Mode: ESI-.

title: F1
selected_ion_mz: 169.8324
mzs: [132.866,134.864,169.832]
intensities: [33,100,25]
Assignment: Likely inorganic or metal-containing ion. This scan alone may not settle the call. (p = 0.78). It comes off at 0.9 min. CE 30.

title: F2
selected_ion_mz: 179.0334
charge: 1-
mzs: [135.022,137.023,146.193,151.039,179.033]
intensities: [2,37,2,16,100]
ann: [null,"C7H5O3-",null,"C8H7O3-","precursor"]
Assignment: Likely formula C9H8O4 ([M-H]-, ion C9H7O4-). (p = 0.83). It comes off at 1.4 min. CE 30.

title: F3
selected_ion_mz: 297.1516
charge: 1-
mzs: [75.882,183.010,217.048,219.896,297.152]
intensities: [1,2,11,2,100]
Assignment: Best ion formula, uncertain: C16H25O3S-. This scan alone may not settle the call. It comes off at 1.4 min. CE 30.

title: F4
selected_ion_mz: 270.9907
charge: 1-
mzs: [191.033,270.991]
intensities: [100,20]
ann: ["C10H7O4-","precursor"]
Assignment: Best ion formula, uncertain: C10H7O7S-. This scan alone may not settle the call. (p = 0.80). It comes off at 1.0 min. CE 30.

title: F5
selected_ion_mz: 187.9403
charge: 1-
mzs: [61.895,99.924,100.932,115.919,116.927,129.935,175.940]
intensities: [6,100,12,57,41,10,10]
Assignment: Likely inorganic or metal-containing ion. (p = 0.80). It comes off at 1.2 min. CE 30.

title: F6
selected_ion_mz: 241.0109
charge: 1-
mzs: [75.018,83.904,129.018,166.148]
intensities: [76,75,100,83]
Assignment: The ion is C7H10ClO7-. Another ion of the same compound would help confirm this. Much of the strong signal is not assigned to this ion. It comes off at 1.6 min. CE 30.

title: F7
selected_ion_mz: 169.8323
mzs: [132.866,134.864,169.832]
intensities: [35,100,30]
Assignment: Likely inorganic or metal-containing ion. This scan alone may not settle the call. (p = 0.78). It comes off at 1.6 min. CE 30.

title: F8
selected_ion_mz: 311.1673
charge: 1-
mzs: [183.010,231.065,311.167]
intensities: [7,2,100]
ann: ["C8H7O3S-",null,"precursor"]
Assignment: Likely formula C17H28O3S ([M-H]-, ion C17H27O3S-). Likely class: Benzene and substituted derivatives. This scan alone may not settle the call. (p = 0.93). It comes off at 1.3 min. CE 30.
Candidates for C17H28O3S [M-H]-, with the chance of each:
  4-undecan-2-ylbenzenesulfonic acid, CCCCCCCCCC(C)c1ccc(S(=O)(=O)O)cc1 (17%)
  none of these (83%)

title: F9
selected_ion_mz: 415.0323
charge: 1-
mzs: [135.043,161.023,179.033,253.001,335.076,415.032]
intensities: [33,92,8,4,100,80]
ann: ["C8H7O2-","C9H5O3-","C9H7O4-",null,"C16H15O8-","precursor"]
Assignment: Best ion formula, uncertain: C16H15O11S-. (p = 0.58). It comes off at 1.3 min. CE 30.
Candidates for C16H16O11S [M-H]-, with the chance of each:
  O=C(C=Cc1ccc(O)c(O)c1)OC1CC(C(=O)O)=CC(O)C1OS(=O)(=O)O (27%)
  none of these (73%)

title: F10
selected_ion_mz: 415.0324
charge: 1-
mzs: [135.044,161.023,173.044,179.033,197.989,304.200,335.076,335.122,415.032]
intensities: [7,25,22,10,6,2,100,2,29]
ann: ["C8H7O2-","C9H5O3-","C7H9O5-","C9H7O4-",null,null,"C16H15O8-",null,"precursor"]
Assignment: Best ion formula, uncertain: C16H15O11S-. (p = 0.58). It comes off at 1.6 min. CE 30.
Candidates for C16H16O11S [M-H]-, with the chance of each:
  O=C(C=Cc1ccc(O)c(O)c1)OC1CC(C(=O)O)=CC(O)C1OS(=O)(=O)O (27%)
  none of these (73%)

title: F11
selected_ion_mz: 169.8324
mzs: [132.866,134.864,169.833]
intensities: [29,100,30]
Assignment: Likely inorganic or metal-containing ion. This scan alone may not settle the call. (p = 0.78). It comes off at 1.6 min. CE 30.

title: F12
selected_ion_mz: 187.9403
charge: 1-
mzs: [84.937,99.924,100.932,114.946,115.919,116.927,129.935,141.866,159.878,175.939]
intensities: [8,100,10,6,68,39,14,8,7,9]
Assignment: Likely inorganic or metal-containing ion. (p = 0.80). It comes off at 1.6 min. CE 30.

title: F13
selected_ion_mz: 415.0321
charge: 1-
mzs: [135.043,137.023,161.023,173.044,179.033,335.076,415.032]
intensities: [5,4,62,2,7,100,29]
ann: ["C8H7O2-","C7H5O3-","C9H5O3-",null,"C9H7O4-","C16H15O8-","precursor"]
Assignment: Best ion formula, uncertain: C16H15O11S-. (p = 0.58). It comes off at 1.4 min. CE 30.
Candidates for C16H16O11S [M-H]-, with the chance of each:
  O=C(C=Cc1ccc(O)c(O)c1)OC1CC(C(=O)O)=CC(O)C1OS(=O)(=O)O (27%)
  none of these (73%)

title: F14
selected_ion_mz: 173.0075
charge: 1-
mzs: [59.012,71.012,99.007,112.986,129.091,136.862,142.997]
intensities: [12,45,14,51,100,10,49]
ann: ["C2H3O2-","C3H3O2-","C4H3O3-","C4HO4-",null,null,"C5H3O5-"]
Assignment: The ion is C6H5O6-. (p = 1.00). It comes off at 1.8 min. CE 30.

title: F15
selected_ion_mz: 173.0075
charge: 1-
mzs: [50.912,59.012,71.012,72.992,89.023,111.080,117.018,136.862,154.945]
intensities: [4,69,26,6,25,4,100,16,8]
ann: [null,"C2H3O2-","C3H3O2-","C2HO3-","C3H5O3-",null,"C4H5O4-",null,null]
Assignment: Likely formula C6H6O6 ([M-H]-, ion C6H5O6-). This scan alone may not settle the call. (p = 0.85). It comes off at 1.3 min. CE 30.

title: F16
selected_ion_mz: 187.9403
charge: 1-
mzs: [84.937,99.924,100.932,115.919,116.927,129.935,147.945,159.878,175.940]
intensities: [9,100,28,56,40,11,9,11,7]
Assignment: Likely inorganic or metal-containing ion. (p = 0.80). It comes off at 1.8 min. CE 30.

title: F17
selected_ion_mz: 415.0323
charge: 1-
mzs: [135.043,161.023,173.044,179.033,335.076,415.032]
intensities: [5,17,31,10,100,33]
ann: ["C8H7O2-","C9H5O3-","C7H9O5-","C9H7O4-","C16H15O8-","precursor"]
Assignment: Best ion formula, uncertain: C16H15O11S-. (p = 0.58). It comes off at 1.5 min. CE 30.
Candidates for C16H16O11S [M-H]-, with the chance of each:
  O=C(C=Cc1ccc(O)c(O)c1)OC1CC(C(=O)O)=CC(O)C1OS(=O)(=O)O (27%)
  none of these (73%)

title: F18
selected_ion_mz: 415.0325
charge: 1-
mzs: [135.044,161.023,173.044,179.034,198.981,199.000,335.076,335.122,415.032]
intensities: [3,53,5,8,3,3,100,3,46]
ann: [null,"C9H5O3-","C7H9O5-","C9H7O4-",null,null,"C16H15O8-",null,"precursor"]
Assignment: Best ion formula, uncertain: C16H15O11S-. (p = 0.58). It comes off at 1.5 min. CE 30.
Candidates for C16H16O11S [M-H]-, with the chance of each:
  O=C(C=Cc1ccc(O)c(O)c1)OC1CC(C(=O)O)=CC(O)C1OS(=O)(=O)O (27%)
  none of these (73%)

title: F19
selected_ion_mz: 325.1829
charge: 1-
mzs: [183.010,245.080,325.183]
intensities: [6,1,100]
ann: ["C8H7O3S-",null,"precursor"]
Assignment: Likely formula C18H30O3S ([M-H]-, ion C18H29O3S-). Likely class: Benzene and substituted derivatives. This scan alone may not settle the call. (p = 0.84). It comes off at 1.3 min. CE 30.
Candidates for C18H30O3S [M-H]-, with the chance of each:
  Dodecylbenzenesulfonic acid, CCCCCCCCCCCCc1ccc(S(=O)(=O)O)cc1 (30%)
  4-dodecan-2-ylbenzenesulfonic acid, CCCCCCCCCCC(C)c1ccc(S(=O)(=O)O)cc1 (8%)
  4-dodecan-3-ylbenzenesulfonic acid, CCCCCCCCCC(CC)c1ccc(S(=O)(=O)O)cc1 (6%)
  4-(4,6,8-trimethylnonan-2-yl)benzenesulfonic acid, CC(C)CC(C)CC(C)CC(C)c1ccc(S(=O)(=O)O)cc1 (5%)
  3-dodecylbenzenesulfonic acid, CCCCCCCCCCCCc1cccc(S(=O)(=O)O)c1 (4%)
  none of these (47%)

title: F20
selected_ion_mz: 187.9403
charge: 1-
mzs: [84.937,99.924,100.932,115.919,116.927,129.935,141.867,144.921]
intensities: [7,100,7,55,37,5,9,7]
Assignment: Likely inorganic or metal-containing ion. (p = 0.80). It comes off at 1.9 min. CE 30.

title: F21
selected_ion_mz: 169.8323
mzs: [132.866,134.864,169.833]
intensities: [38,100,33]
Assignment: Likely inorganic or metal-containing ion. This scan alone may not settle the call. (p = 0.78). It comes off at 1.7 min. CE 30.

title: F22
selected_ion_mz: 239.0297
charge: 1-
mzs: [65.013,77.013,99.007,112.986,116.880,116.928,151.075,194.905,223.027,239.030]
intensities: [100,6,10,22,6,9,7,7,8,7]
ann: ["C3HN2-","C4HN2-","C4H3O3-","C4HO4-",null,null,null,null,null,"precursor"]
Assignment: Best ion formula, uncertain: C9H7N2O6-. This scan alone may not settle the call. (p = 0.81). It comes off at 1.8 min. CE 30.

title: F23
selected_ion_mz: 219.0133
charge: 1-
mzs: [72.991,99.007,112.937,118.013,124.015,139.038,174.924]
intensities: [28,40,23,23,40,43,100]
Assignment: The ion is C7H7O8-. This scan alone may not settle the call. Much of the strong signal is not assigned to this ion. It comes off at 1.7 min. CE 30.

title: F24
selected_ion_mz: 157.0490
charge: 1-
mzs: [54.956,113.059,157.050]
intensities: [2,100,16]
ann: [null,"C6H9O2-","precursor"]
Assignment: Likely formula C7H10O4 ([M-H]-, ion C7H9O4-). This scan alone may not settle the call. (p = 0.92). It comes off at 1.6 min. CE 30.

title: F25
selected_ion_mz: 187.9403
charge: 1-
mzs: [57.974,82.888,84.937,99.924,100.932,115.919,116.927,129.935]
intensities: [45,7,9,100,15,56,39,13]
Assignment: Likely inorganic or metal-containing ion. (p = 0.80). It comes off at 1.1 min. CE 30.

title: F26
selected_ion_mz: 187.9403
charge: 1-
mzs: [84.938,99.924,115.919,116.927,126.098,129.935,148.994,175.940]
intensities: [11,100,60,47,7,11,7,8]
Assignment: Likely inorganic or metal-containing ion. (p = 0.80). It comes off at 1.3 min. CE 30.

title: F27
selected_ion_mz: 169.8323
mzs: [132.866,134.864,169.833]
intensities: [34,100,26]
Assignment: Likely inorganic or metal-containing ion. This scan alone may not settle the call. (p = 0.78). It comes off at 1.5 min. CE 30.

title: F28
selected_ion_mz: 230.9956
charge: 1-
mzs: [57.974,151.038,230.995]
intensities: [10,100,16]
ann: [null,"C8H7O3-","precursor"]
Assignment: Likely formula C8H8O6S ([M-H]-, ion C8H7O6S-). (p = 0.75). It comes off at 1.1 min. CE 30.

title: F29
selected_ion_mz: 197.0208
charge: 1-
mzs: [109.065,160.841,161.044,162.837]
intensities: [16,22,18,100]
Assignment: Likely inorganic or metal-containing ion. (p = 0.65). It comes off at 1.8 min. CE 30.

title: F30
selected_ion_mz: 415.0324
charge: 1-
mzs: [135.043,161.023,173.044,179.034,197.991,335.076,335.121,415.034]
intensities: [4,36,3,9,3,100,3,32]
ann: ["C8H7O2-","C9H5O3-",null,"C9H7O4-",null,"C16H15O8-",null,"precursor"]
Assignment: Best ion formula, uncertain: C16H15O11S-. (p = 0.58). It comes off at 1.6 min. CE 30.
Candidates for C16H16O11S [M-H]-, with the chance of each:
  O=C(C=Cc1ccc(O)c(O)c1)OC1CC(C(=O)O)=CC(O)C1OS(=O)(=O)O (27%)
  none of these (73%)

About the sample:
Sample origin: Homo sapiens
MS platform: Thermo Q Exactive Plus Orbitrap
Study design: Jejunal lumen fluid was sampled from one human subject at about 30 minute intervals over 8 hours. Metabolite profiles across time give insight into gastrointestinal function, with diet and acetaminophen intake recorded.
Sample metadata: material: jejunum lumen supernatant; method: HILIC, negative mode; time: time point 4; factor: Time point 4
Study: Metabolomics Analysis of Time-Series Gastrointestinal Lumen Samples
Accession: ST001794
